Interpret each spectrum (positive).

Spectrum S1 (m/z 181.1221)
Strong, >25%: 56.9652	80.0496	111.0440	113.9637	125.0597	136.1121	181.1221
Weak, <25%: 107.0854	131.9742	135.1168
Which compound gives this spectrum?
Likely formula C11H16O2 ([M+H]+, ion C11H17O2+). Retention 3.9 min.
Assigned peaks: 107.0854: C8H11+ (loss of C3H6O2); 111.0440: C6H7O2+ (loss of C5H10); 125.0597: C7H9O2+ (loss of C4H8); 135.1168: C10H15+ (loss of CH2O2); 181.1221: C11H17O2+ (precursor)

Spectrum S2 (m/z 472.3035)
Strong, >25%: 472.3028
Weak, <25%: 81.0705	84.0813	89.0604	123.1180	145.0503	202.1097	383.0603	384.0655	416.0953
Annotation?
The ion is C26H43NNaO5+. This ion alone may not settle the call. Retention 3.9 min.

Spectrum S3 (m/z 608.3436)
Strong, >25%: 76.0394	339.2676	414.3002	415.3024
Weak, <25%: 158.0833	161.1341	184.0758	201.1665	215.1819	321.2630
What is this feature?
Ion formula probably C32H50NO10+. This ion alone may not settle the call. Retention 3.9 min.
Assigned peaks: 76.0394: C2H6NO2+; 184.0758: C12H10NO+; 321.2630: C17H37O5+; 339.2676: C24H35O+; 414.3002: C26H40NO3+

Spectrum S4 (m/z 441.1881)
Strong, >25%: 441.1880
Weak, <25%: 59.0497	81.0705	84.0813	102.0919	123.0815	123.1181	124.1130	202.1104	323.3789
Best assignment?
Fragments with one fitting formula: 102.0919 C5H12NO+, 84.0813 C5H10N+, 81.0705 C6H9+, 59.0497 C3H7O+. Often a marker: 84.0813 (lysine or pipecolate immonium); isomers are possible. Retention 3.9 min.

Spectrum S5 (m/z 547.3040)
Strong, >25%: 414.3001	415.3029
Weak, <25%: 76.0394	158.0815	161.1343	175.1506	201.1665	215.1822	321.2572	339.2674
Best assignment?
The ion is C26H47N2O8S+. Retention 3.9 min.

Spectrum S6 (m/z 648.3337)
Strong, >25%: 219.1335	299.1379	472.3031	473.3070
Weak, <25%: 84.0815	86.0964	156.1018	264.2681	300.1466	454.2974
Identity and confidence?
Likely formula C32H51NO11 ([M+Na]+, ion C32H51NNaO11+). This scan alone may not settle the call. Retention 3.9 min.
Candidates for C32H51NO11 [M+Na]+, with the chance of each: Glycochenodeoxycholic acid 3-glucuronide, CC(CCC(=O)NCC(=O)O)C1CCC2C3C(O)CC4CC(OC5OC(C(=O)O)C(O)C(O)C5O)CCC4(C)C3CCC12C 0.11; CC(CCC(=O)NCC(=O)O)C1CCC2C3CCC4CC(OC5OC(C(=O)O)C(O)C(O)C5O)CCC4(C)C3CC(O)C12C (in silico) 0.08; none of these 0.81
Assigned peaks: 84.0815: C5H10N+; 86.0964: C5H12N+; 156.1018: C8H14NO2+; 264.2681: C18H34N+; 299.1379: C14H21NO6+•; 454.2974: C28H40NO4+; 472.3031: C26H43NNaO5+

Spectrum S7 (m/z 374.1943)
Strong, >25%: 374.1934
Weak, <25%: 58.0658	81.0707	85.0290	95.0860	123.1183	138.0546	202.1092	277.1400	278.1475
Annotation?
Likely formula C19H29NO5 ([M+Na]+, ion C19H29NNaO5+). Retention 3.9 min.
Assigned peaks: 58.0658: C3H8N+; 81.0707: C6H9+; 85.0290: C4H5O2+; 95.0860: C7H11+; 138.0546: C7H8NO2+; 277.1400: C14H22NaO4+ (loss of C5H7NO); 374.1934: C19H29NNaO5+ (precursor)

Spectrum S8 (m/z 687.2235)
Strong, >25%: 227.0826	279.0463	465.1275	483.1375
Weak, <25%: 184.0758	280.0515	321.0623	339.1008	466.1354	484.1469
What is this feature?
Formula candidates: C29H39N2O17+ (87% of fragment height). Precursor loses C8H13NO5 to 484.1469. Retention 3.9 min.

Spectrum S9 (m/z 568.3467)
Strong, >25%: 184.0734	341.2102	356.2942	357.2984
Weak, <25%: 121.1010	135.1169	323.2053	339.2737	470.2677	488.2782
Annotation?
Fragments with one fitting formula: 135.1169 C10H15+, 121.1010 C9H13+. Retention 3.9 min.

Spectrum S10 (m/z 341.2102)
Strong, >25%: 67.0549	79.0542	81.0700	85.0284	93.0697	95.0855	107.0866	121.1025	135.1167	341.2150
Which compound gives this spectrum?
Fragments with one fitting formula: 135.1167 C10H15+, 95.0855 C7H11+, 93.0697 C7H9+, 85.0284 C4H5O2+, 81.0700 C6H9+, 79.0542 C6H7+, 67.0549 C5H7+. Retention 3.9 min.

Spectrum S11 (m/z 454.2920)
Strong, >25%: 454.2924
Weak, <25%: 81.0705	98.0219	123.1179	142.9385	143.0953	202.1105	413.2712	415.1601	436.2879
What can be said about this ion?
The ion is C26H41NNaO4+. This ion alone may not settle the call. Retention 4.0 min.

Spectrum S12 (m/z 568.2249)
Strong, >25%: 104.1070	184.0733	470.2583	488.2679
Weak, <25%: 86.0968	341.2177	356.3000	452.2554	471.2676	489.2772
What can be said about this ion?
Precursor loses SO3 to 488.2679. Fragments with one fitting formula: 104.1070 C5H14NO+, 86.0968 C5H12N+. Often a marker: 104.1070 (choline); isomers are possible. Retention 4.0 min.

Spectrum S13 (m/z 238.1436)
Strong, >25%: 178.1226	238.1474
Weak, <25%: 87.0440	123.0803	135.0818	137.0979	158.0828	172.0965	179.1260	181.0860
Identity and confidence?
Formula candidates: C13H20NO3+ (72% of fragment height). If right, neutral C13H19NO3, [M+H]+. If C13H20NO3+: fragment formulas: 181.0860 C10H13O3+, 178.1226 C11H16NO+, 172.0965 C8H14NO3+, 123.0803 C8H11O+, 87.0440 C4H7O2+. Precursor loses C2H4O2 to 178.1226. Retention 4.0 min.

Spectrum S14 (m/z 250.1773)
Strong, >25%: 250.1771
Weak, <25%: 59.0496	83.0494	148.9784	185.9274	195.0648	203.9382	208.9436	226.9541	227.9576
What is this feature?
The ion is C13H25NNaO2+. This ion alone may not settle the call. Retention 4.0 min.

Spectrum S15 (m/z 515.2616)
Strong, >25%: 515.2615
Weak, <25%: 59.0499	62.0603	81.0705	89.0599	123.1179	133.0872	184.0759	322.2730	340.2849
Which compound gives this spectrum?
Ion formula probably C29H39O8+. This scan alone may not settle the call. Retention 4.0 min.

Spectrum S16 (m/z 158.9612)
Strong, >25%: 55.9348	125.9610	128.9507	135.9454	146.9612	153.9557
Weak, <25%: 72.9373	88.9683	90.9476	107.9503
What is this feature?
Likely inorganic or metal-containing ion. Retention 4.0 min.

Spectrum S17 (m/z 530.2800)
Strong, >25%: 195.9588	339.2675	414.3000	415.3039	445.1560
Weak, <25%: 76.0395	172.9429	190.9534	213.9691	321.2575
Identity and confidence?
Ion formula probably C26H44NO8S+. Retention 4.0 min.

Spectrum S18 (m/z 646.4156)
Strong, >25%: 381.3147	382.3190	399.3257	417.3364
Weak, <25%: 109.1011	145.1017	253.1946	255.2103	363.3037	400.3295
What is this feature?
Likely formula C33H56O11 ([M+NH4]+, ion C33H60NO11+). Retention 4.0 min.

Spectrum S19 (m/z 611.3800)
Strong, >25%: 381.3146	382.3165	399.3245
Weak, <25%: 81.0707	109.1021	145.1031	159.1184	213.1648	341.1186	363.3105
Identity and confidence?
The ion is C33H55O10+. Class: Steroids and steroid derivatives. This scan alone may not settle the call. Retention 4.0 min.
Assigned peaks: 81.0707: C6H9+; 213.1648: C16H21+; 363.3105: C20H43O5+; 381.3146: C27H41O+; 399.3245: C27H43O2+

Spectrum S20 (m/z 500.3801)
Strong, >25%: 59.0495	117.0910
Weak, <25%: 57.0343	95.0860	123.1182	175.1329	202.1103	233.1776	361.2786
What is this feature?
[M+NH4]+ of C24H50O9, probably PPG (8), CC(O)COC(C)COC(C)COC(C)COC(C)COC(C)COC(C)COC(C)CO. Retention 4.0 min.
Candidates for C24H50O9 [M+NH4]+, with the chance of each: PPG (8), CC(O)COC(C)COC(C)COC(C)COC(C)COC(C)COC(C)COC(C)CO 0.70; CC(O)COC(C)COC(C)COC(C)COCC(C)OCC(C)OCC(C)OCC(C)O 0.06; none of these 0.24
Assigned peaks: 57.0343: C3H5O+; 59.0495: C3H7O+; 95.0860: C7H11+; 117.0910: C6H13O2+; 175.1329: C9H19O3+

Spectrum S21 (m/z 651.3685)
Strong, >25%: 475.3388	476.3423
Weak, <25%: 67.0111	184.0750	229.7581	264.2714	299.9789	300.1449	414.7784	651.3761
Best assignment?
Likely formula C33H56O11 ([M+Na]+, ion C33H56NaO11+). This ion alone may not settle the call. Retention 4.0 min.
Assigned peaks: 475.3388: C27H48NaO5+; 651.3761: C33H56NaO11+ (precursor)

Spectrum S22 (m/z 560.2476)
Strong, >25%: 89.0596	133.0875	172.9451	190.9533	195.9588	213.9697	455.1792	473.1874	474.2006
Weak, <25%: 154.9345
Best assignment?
Fragments with one fitting formula: 89.0596 C4H9O2+. Often a marker: 89.0596 (polyethylene glycol unit); isomers are possible. Retention 4.0 min.

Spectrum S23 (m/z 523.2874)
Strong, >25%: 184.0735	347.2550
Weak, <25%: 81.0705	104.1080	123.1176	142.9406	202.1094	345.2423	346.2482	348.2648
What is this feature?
Likely formula C26H44O9 ([M+Na]+, ion C26H44NaO9+). This scan alone may not settle the call. Retention 4.0 min.
Assigned peaks: 81.0705: C6H9+; 123.1176: C9H15+; 184.0735: C9H12O4+•; 345.2423: C22H33O3+; 347.2550: C20H36NaO3+

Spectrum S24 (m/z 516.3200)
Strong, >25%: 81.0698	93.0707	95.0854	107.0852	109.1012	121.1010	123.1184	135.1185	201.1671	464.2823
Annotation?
Fragments with one fitting formula: 121.1010 C9H13+, 109.1012 C8H13+, 107.0852 C8H11+, 95.0854 C7H11+, 93.0707 C7H9+, 81.0698 C6H9+. Retention 4.0 min.

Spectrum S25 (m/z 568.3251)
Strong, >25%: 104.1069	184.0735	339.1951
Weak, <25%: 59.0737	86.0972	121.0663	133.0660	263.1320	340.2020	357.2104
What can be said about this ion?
A weak lead: PC 18:1;O2, C26H50NO10P, [M+H]+. Retention 4.0 min.
Assigned peaks: 86.0972: C5H12N+; 104.1069: C5H14NO+; 184.0735: C5H15NO4P+

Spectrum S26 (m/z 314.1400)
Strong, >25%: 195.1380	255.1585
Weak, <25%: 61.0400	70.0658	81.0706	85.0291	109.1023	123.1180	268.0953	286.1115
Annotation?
Fragments with one fitting formula: 85.0291 C4H5O2+, 81.0706 C6H9+, 70.0658 C4H8N+. Retention 4.0 min.

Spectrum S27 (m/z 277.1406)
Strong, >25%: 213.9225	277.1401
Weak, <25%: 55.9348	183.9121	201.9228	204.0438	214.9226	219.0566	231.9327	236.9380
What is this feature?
The ion is C14H22NaO4+. This ion alone may not settle the call. Retention 4.0 min.

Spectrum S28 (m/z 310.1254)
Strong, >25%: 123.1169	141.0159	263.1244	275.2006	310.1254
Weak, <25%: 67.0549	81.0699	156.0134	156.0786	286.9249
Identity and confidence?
Ion formula probably C13H21NNaO6+. Retention 4.0 min.
Assigned peaks: 67.0549: C5H7+; 81.0699: C6H9+; 123.1169: C9H15+; 141.0159: C4H6NaO4+; 156.0786: C9H11NNa+; 310.1254: C13H21NNaO6+ (precursor)

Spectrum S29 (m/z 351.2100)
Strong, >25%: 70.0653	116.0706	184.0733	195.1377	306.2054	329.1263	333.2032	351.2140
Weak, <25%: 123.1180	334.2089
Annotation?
Fragments with one fitting formula: 116.0706 C5H10NO2+, 70.0653 C4H8N+. Often a marker: 70.0653 (proline immonium); isomers are possible. Retention 4.1 min.

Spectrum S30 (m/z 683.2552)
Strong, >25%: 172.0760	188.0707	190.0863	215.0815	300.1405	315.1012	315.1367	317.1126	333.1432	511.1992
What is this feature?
No confident match or formula. Retention 4.1 min.

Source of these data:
Species: Homo sapiens
MS platform: Q Exactive
Preparation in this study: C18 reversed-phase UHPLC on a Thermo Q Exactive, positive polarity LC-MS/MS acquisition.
Method: C18 RP-UHPLC, positive mode, Q Exactive
Material: blood plasma
Study: ONR HumanStudy
